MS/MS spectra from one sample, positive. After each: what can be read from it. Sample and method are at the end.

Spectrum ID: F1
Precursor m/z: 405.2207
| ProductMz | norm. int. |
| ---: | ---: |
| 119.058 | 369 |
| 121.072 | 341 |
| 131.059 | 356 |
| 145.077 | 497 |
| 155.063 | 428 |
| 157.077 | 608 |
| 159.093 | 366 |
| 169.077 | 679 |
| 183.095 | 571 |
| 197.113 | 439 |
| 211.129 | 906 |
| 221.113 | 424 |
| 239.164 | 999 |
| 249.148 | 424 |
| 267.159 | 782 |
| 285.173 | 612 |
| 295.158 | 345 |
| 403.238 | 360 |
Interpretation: Low-mass fragments fit 145.077 C9H9N2+. Formula: undetermined. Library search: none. RT 4.9 min.

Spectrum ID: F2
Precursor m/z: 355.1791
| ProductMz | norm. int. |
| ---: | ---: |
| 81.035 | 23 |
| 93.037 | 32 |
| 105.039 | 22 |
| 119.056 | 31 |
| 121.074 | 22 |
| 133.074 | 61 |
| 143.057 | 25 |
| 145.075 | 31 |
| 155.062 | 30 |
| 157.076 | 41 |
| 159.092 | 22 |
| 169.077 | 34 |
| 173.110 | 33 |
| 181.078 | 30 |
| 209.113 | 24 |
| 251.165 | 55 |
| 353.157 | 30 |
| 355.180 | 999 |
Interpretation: Low-mass fragments fit 159.092 C10H11N2+, 157.076 C10H9N2+. Formula: undetermined. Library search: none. RT 4.9 min.

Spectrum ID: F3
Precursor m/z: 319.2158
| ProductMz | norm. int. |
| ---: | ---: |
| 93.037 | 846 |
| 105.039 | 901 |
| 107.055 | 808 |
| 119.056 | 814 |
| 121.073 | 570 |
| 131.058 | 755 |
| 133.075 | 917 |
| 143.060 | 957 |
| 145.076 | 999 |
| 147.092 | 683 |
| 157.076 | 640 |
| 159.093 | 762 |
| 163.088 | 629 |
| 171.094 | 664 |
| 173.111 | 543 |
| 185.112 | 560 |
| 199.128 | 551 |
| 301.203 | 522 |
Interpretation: Neutral losses: H2O to 301.203. Low-mass fragments fit 157.076 C10H9N2+, 145.076 C9H9N2+. Formula: undetermined. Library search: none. RT 5.0 min.

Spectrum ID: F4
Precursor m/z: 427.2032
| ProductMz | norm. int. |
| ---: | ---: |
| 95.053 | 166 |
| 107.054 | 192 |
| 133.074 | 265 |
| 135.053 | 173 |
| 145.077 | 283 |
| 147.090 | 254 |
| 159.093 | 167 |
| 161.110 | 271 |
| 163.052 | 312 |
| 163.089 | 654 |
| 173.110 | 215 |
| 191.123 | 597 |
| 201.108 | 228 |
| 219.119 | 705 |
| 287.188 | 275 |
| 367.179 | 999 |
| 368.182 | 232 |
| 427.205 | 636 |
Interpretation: Ion formula probably C24H28FN2O4+. This scan alone may not settle the call. RT 5.0 min.

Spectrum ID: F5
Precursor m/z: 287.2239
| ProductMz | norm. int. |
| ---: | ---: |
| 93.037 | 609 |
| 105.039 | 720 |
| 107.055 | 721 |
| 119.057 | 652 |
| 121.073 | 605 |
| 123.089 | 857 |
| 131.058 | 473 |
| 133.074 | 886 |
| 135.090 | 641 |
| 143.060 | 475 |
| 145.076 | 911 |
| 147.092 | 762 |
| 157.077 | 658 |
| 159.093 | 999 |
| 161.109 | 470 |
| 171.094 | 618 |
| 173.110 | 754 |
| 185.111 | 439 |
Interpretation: Low-mass fragments fit 145.076 C9H9N2+, 143.060 C9H7N2+. Formula: undetermined. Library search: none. RT 5.0 min.

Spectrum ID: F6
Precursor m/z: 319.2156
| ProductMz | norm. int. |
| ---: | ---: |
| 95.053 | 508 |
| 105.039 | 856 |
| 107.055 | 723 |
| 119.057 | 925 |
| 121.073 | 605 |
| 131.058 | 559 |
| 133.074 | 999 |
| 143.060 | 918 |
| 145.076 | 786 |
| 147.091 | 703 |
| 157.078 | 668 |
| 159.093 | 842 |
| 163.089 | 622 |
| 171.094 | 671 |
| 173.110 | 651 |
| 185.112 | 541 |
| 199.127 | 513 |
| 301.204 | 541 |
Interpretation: Neutral losses: H2O to 301.204. Low-mass fragments fit 145.076 C9H9N2+. Formula: undetermined. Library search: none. RT 5.0 min.

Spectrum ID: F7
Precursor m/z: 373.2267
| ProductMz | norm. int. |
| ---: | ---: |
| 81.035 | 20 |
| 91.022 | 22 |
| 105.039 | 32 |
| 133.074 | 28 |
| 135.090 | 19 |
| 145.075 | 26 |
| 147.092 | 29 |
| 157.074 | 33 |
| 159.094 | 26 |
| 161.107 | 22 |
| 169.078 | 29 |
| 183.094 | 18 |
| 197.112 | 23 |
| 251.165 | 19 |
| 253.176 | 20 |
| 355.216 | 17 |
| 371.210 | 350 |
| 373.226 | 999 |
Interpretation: Low-mass fragments fit 161.107 C10H13N2+, 145.075 C9H9N2+. Formula: undetermined. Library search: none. RT 5.0 min.

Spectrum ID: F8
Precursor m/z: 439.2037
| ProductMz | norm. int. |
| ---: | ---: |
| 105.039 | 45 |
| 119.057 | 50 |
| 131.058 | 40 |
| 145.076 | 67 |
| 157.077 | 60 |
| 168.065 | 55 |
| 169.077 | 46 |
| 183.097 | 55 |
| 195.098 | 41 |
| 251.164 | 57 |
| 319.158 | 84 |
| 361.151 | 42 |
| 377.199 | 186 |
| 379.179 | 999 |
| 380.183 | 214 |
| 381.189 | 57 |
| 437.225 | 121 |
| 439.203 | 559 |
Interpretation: Low-mass fragments fit 168.065 C8H10NO3+, 145.076 C9H9N2+. Formula: undetermined. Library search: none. RT 5.0 min.

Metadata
Organism: Sarcophyton glaucum
MS platform: maXis
Study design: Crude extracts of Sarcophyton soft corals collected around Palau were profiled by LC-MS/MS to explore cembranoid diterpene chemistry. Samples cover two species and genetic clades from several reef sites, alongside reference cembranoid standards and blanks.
Material: soft coral crude extract
Latitude and longitude as deposited: 7.18 N, 134.36 E
Strain: S. glaucum clade F
Extract: dichloromethane-methanol (1:1)
Method: C18 reverse phase, ESI positive, maXis
Setting: Wonder Channel
Project: Sarcophyton coral samples from Palau
Keywords: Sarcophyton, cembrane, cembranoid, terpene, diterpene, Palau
